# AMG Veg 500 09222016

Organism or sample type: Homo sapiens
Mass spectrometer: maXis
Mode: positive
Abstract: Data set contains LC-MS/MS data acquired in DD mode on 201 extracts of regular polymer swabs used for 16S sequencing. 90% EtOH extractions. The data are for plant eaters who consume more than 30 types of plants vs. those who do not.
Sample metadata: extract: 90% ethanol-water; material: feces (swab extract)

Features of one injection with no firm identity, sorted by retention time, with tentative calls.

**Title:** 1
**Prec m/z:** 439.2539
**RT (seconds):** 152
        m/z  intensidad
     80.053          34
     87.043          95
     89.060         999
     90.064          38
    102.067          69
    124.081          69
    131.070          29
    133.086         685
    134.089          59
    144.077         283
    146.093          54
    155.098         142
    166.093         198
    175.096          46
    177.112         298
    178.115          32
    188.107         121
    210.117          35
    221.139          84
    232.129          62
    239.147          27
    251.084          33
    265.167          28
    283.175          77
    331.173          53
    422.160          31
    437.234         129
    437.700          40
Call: Small ions: 144.077 C5H10N3O2+, 133.086 C6H13O3+, 89.060 C4H9O2+, 87.043 C4H7O2+.

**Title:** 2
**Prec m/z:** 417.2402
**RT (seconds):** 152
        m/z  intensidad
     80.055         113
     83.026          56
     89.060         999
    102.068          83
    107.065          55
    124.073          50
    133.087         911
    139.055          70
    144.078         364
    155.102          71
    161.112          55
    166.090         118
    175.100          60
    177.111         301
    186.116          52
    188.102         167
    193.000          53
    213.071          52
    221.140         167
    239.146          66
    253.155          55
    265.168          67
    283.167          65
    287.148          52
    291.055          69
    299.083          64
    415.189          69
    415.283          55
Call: Small ions: 139.055 C11H7+, 89.060 C4H9O2+.

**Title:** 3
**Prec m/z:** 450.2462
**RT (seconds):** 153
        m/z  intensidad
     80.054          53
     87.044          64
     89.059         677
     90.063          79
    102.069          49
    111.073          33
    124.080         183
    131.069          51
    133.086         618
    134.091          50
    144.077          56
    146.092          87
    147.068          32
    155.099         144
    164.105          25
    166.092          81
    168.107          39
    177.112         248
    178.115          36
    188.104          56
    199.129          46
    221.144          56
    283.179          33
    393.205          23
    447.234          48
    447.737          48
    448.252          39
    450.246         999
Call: Tentative composition C22H37NNaO7+. Another ion of the same compound would help confirm this. (p = 0.66).
Peak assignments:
87.044: C4H7O2+
89.059: C4H9O2+
131.069: C6H11O3+
133.086: C6H13O3+
177.112: C8H17O4+
188.104: C10H15NNaO+
450.246: C22H37NNaO7+ (precursor)

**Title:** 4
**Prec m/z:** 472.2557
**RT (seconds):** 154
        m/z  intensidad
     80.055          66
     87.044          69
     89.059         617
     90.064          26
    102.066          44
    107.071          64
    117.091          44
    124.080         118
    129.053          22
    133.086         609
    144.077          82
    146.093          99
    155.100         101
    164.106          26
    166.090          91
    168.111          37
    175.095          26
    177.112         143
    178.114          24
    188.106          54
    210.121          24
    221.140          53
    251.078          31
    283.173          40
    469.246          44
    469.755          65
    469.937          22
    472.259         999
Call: Small ions: 133.086 C6H13O3+, 117.091 C6H13O2+, 107.071 C4H11O3+, 89.059 C4H9O2+, 87.044 C4H7O2+.

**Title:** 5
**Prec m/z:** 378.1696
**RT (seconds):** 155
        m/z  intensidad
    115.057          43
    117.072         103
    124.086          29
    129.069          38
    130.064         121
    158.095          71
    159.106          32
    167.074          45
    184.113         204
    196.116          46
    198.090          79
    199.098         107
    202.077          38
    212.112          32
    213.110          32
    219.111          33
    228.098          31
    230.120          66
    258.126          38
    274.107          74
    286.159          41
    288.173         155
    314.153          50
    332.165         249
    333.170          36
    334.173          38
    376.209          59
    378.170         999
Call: Mass differences fit CH2O2 + H2O to 314.153. Small ions: 130.064 C9H8N+.

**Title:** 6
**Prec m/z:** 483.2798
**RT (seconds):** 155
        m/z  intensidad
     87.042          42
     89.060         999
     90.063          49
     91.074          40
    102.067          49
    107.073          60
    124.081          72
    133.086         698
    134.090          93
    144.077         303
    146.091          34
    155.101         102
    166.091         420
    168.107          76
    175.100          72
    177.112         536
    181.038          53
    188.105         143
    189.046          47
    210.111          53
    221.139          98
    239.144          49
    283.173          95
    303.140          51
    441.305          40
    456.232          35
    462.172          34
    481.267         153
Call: Small ions: 133.086 C6H13O3+, 89.060 C4H9O2+.

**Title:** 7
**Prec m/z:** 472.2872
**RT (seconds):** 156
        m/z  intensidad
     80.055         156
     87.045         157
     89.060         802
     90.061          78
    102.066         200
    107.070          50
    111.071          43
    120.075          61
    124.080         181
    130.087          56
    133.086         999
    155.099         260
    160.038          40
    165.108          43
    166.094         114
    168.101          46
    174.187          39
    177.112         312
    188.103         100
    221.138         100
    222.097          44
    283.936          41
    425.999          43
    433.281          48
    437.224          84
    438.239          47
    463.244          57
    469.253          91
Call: Small ions: 107.070 C4H11O3+, 89.060 C4H9O2+, 87.045 C4H7O2+.

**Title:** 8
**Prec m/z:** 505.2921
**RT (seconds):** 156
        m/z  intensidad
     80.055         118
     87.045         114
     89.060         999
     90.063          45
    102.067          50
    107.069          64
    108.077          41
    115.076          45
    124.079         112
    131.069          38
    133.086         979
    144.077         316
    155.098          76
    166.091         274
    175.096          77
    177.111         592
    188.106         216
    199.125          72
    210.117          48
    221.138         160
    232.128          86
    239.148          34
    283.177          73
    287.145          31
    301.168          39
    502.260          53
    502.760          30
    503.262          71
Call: Small ions: 133.086 C6H13O3+, 89.060 C4H9O2+, 87.045 C4H7O2+.
